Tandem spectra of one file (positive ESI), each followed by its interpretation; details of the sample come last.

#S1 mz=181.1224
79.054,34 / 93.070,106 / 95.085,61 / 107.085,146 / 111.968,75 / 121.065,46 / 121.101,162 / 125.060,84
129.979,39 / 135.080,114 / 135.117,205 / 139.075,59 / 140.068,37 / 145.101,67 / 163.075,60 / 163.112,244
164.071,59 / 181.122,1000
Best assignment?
Likely Dihydroactinidiolide, CC1(C)CCCC2(C)OC(=O)C=C12 or a close isomer (C11H16O2, [M+H]+). Likely class: Benzofurans. (p = 0.74). Retention time: 98 s.
Candidates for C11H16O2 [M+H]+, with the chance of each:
- Dihydroactinidiolide, CC1(C)CCCC2(C)OC(=O)C=C12: 0.40
- other: 0.60
Fragment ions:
- 79.054 C6H7+
- 93.070 C7H9+
- 95.085 C7H11+
- 107.085 C8H11+
- 121.065 C8H9O+
- 121.101 C9H13+
- 125.060 C7H9O2+
- 135.080 C9H11O+
- 135.117 C10H15+
- 139.075 C8H11O2+
- 145.101 C11H13+
- 163.112 C11H15O+
- 181.122 C11H17O2+ precursor

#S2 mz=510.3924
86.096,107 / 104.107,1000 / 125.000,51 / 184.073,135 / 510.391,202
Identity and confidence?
Likely the lipid LPC O-18:0 (C26H56NO6P, [M+H]+). (p = 0.76). Retention time: 588 s.
Fragment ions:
- 86.096 C5H12N+
- 104.107 C5H14NO+
- 125.000 C2H6O4P+
- 184.073 C5H15NO4P+
- 510.391 C26H57NO6P+ precursor

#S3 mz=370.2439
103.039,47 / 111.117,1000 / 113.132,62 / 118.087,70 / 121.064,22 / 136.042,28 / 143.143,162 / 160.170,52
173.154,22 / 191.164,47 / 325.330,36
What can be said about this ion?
Ion formula probably C16H36NO8+. (p = 0.50). Retention time: 633 s.
Fragment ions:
- 103.039 C4H7O3+
- 111.117 C8H15+
- 113.132 C8H17+
- 143.143 C9H19O+
- 160.170 C9H22NO+
- 191.164 C10H23O3+

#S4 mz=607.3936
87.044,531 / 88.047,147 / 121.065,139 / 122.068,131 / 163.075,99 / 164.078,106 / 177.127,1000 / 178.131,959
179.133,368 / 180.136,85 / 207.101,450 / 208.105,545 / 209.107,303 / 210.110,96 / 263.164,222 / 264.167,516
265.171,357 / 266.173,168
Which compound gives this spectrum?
Low-mass fragments fit 121.065 C8H9O+, 87.044 C4H7O2+. Retention time: 641 s.

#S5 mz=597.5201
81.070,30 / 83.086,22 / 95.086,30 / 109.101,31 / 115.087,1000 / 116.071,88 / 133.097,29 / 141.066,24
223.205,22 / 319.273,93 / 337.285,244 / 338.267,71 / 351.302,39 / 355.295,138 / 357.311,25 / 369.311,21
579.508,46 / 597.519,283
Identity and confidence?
Likely formula C35H68N2O5 ([M+H]+, ion C35H69N2O5+). Likely class: Carboxylic acids and derivatives. (p = 0.97). Retention time: 644 s.
Candidates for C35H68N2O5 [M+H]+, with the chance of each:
- CCCCCCCCCCCCC(CC(=O)NC(CCCN)C(=O)O)OC(=O)CCCCCCCCCCCC(C)C (in silico): 0.10
- CC(C)CCCCCCCCCCCC(=O)OC(CCCCCCCCCC(C)C)CC(=O)NC(CCCN)C(=O)O (in silico): 0.05
- CCCCCCCCCCCCCCC(=O)OC(CCCCCCC)CCCCCCC(=O)NC(CCCN)C(=O)O: 0.03
- 5-amino-2-(9-undecanoyloxynonadecanoylamino)pentanoic acid, CCCCCCCCCCC(=O)OC(CCCCCCCCCC)CCCCCCCC(=O)NC(CCCN)C(=O)O: 0.03
- other: 0.79
Fragment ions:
- 115.087 C5H11N2O+
- 116.071 C5H10NO2+
- 319.273 C20H35N2O+
- 337.285 C20H37N2O2+
- 355.295 C20H39N2O3+
- 579.508 C35H67N2O4+
- 597.519 C35H69N2O5+ precursor

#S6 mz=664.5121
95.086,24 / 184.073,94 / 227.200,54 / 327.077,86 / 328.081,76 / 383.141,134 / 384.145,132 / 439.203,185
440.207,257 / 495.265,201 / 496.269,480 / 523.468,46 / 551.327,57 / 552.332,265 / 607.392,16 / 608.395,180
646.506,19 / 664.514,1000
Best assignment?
Ion formula C37H71NNaO7+; adduct and structure open. Another ion of the same compound would help confirm this. Some main peaks are unassigned, so the spectrum may be mixed. Retention time: 647 s.

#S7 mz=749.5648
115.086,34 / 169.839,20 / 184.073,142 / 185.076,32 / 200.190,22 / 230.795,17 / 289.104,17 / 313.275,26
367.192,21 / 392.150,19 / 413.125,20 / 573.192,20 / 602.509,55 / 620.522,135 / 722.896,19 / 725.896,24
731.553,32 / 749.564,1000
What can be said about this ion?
Neutral losses: H2O to 731.553, C5H7NO3 to 620.522. Low-mass fragments fit 115.086 C5H11N2O+. Retention time: 650 s.

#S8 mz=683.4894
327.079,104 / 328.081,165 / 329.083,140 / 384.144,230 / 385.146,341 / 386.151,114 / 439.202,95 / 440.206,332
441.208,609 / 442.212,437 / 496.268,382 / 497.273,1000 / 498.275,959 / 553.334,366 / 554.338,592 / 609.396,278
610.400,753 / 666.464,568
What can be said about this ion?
Neutral losses: NH3 to 666.464. Retention time: 657 s.

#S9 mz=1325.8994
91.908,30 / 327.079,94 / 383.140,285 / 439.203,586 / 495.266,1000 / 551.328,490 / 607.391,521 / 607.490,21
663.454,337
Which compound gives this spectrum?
[2M+H]+ of C42H63O4P; best candidate, uncertain: Tris(2,4-di-tert-butylphenyl)phosphate, CC(C)(C)c1ccc(OP(=O)(Oc2ccc(C(C)(C)C)cc2C(C)(C)C)Oc2ccc(C(C)(C)C)cc2C(C)(C)C)c(C(C)(C)C)c1. Another ion of the same compound would help confirm this. (p = 0.63). Retention time: 666 s.
Fragment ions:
- 327.079 C18H16O4P+
- 383.140 C22H24O4P+
- 439.203 C26H32O4P+
- 495.266 C30H40O4P+

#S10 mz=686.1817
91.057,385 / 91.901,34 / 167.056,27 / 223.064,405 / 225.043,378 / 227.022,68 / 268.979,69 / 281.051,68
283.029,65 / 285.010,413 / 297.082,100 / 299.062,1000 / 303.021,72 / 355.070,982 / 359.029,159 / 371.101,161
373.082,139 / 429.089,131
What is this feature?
Likely siloxane background ion. (p = 0.95). Retention time: 676 s.

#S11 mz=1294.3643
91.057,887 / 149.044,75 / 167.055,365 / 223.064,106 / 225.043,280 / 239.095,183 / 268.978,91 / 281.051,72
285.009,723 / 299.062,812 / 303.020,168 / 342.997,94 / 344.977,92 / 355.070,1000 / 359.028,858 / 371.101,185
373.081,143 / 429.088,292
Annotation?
Likely siloxane background ion. (p = 0.95). Retention time: 688 s.

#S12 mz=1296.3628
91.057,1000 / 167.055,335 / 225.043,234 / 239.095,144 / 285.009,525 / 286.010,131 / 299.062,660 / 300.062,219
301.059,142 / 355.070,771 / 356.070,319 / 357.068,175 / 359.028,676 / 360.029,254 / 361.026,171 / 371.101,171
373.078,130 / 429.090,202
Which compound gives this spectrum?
Likely siloxane background ion. (p = 0.95). Retention time: 693 s.

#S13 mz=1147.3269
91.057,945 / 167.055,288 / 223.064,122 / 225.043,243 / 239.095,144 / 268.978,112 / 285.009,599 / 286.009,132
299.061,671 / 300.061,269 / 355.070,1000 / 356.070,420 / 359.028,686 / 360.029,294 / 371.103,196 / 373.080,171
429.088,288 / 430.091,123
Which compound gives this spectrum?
Likely siloxane background ion. (p = 0.95). Retention time: 721 s.

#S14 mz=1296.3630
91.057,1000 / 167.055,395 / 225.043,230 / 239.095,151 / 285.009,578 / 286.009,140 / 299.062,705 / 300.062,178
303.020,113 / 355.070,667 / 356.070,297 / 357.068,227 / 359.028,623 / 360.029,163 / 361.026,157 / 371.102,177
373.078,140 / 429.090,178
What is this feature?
Likely siloxane background ion. (p = 0.95). Retention time: 726 s.

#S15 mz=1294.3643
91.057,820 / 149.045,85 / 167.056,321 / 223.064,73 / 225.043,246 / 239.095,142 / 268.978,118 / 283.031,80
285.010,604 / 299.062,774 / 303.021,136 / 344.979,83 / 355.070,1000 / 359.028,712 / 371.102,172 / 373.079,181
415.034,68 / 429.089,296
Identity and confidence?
Likely siloxane background ion. (p = 0.95). Retention time: 730 s.

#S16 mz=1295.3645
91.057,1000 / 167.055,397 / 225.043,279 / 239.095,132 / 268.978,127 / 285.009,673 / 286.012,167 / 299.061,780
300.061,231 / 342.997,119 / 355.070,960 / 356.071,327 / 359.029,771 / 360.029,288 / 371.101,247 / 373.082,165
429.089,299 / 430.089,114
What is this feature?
Likely siloxane background ion. (p = 0.95). Retention time: 732 s.

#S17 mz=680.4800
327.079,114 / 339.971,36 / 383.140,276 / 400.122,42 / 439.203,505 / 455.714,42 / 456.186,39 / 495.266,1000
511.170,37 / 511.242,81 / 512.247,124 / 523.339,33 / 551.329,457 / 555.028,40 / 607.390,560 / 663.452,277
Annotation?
[M+NH4]+ of C42H63O4P, probably Tris(2,4-di-tert-butylphenyl)phosphate, CC(C)(C)c1ccc(OP(=O)(Oc2ccc(C(C)(C)C)cc2C(C)(C)C)Oc2ccc(C(C)(C)C)cc2C(C)(C)C)c(C(C)(C)C)c1. Likely class: Organic phosphoric acids and derivatives. (p = 0.83). Retention time: 733 s.
Candidates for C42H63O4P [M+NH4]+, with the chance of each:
- Tris(2,4-di-tert-butylphenyl)phosphate, CC(C)(C)c1ccc(OP(=O)(Oc2ccc(C(C)(C)C)cc2C(C)(C)C)Oc2ccc(C(C)(C)C)cc2C(C)(C)C)c(C(C)(C)C)c1: 0.83
- other: 0.17
Fragment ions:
- 327.079 C18H16O4P+
- 383.140 C22H24O4P+
- 439.203 C26H32O4P+
- 495.266 C30H40O4P+
- 551.329 C34H48O4P+
- 607.390 C38H56O4P+
- 663.452 C42H64O4P+

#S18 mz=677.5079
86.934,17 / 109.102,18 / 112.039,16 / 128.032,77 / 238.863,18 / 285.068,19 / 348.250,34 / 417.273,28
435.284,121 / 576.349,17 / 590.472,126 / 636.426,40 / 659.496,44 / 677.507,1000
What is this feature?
Likely formula C37H70N2O7 ([M+Na]+, ion C37H70N2NaO7+). (p = 0.96). Retention time: 739 s.
Candidates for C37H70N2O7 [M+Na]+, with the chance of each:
- CC(C)CCCCCCCCCCCC(=O)OC(CCCCCCCCCCCC(C)C)CC(=O)NCC(=O)NC(CO)C(=O)O: 0.50
- NAGlySer 15:0/17:0, CCCCCCCCCCCCCCC(=O)OC(CCCCCCCC)CCCCCCCC(=O)NCC(=O)NC(CO)C(=O)O: 0.11
- CCCC(C)CCCCCCCCCC(CC(=O)NCC(=O)NC(CO)C(=O)O)OC(=O)CCCCCCCCCCCC(C)C: 0.04
- other: 0.35
Fragment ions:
- 109.102 C8H13+
- 112.039 C5H6NO2+
- 128.032 C3H7NNaO3+
- 348.250 C19H35NNaO3+
- 417.273 C22H38N2NaO4+
- 435.284 C22H40N2NaO5+
- 659.496 C37H68N2NaO6+
- 677.507 C37H70N2NaO7+ precursor

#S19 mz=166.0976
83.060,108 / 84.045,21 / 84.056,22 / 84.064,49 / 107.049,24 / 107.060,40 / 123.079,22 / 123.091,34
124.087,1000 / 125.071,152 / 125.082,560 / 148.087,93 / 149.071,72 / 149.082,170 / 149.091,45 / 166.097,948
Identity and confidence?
Likely formula C8H11N3O ([M+H]+, ion C8H12N3O+). (p = 0.88). Retention time: 747 s.
Candidates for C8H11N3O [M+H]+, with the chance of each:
- N-(2,5-dimethylpyrimidin-4-yl)acetamide, CC(=O)Nc1nc(C)ncc1C (in silico): 0.09
- CC(=O)Nc1cnc(C)nc1C (in silico): 0.04
- CC(=O)Nc1nc(C)cnc1C (in silico): 0.04
- other: 0.83
Fragment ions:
- 83.060 C4H7N2+
- 107.060 C6H7N2+
- 124.087 C6H10N3+
- 125.071 C6H9N2O+
- 148.087 C8H10N3+
- 149.071 C8H9N2O+
- 166.097 C8H12N3O+ precursor

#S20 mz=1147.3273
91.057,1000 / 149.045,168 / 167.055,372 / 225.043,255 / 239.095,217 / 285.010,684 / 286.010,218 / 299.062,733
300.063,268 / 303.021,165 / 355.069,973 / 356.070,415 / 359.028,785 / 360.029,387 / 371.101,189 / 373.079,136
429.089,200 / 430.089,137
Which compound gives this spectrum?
Likely siloxane background ion. (p = 0.95). Retention time: 767 s.

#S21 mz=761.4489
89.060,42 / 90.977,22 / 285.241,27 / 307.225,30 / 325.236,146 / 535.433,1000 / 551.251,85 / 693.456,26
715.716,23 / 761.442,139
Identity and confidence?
Likely the lipid SQDG 28:0 (C37H70O12S, [M+Na]+). (p = 0.71). Retention time: 785 s.
Fragment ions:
- 89.060 C4H9O2+
- 325.236 C17H34NaO4+
- 535.433 C31H60NaO5+
- 761.442 C37H70NaO12S+ precursor

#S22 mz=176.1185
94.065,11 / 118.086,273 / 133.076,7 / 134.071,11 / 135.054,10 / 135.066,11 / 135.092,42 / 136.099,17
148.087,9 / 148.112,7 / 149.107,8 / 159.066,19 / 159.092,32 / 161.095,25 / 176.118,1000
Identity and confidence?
Ion formula C10H14N3+; adduct and structure open. Retention time: 786 s.

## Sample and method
MS platform: Q Exactive
Study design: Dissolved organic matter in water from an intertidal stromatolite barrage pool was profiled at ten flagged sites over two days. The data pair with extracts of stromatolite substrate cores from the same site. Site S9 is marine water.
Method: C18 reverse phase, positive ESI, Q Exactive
Run type: blank
Title: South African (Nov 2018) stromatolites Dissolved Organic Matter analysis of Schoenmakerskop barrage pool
